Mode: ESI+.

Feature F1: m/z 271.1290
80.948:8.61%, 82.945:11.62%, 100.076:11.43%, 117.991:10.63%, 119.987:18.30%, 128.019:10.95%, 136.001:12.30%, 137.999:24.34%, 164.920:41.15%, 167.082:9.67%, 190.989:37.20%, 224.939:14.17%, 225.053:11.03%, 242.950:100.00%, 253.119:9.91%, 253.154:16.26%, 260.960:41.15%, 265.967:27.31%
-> Small ions: 167.082 C8H11N2O2+, 100.076 C5H10NO+. tR 0.9 min.

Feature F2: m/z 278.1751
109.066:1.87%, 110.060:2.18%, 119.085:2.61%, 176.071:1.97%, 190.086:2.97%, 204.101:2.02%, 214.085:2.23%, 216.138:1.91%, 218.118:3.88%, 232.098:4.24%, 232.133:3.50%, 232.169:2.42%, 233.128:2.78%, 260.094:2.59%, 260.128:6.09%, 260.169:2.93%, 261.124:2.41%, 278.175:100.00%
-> Ion C16H24NO3+, likely [M+H]+ of C16H23NO3; structure open. tR 1.9 min.

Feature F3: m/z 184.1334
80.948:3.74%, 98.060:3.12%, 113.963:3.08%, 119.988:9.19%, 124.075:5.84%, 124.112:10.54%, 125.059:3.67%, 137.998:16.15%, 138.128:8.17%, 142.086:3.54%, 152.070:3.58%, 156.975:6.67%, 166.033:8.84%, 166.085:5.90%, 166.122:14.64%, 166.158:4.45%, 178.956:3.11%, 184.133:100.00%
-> Composition C10H18NO2+; not identified further. tR 0.9 min.

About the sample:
Source given for the study: environmental samples
Acquired on: Q Exactive
Study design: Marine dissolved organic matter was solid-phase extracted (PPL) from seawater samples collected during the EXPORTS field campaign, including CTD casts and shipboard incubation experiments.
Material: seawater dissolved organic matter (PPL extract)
Setting: shipboard incubation experiment
Method: LC-MS/MS positive mode, Q Exactive
Project: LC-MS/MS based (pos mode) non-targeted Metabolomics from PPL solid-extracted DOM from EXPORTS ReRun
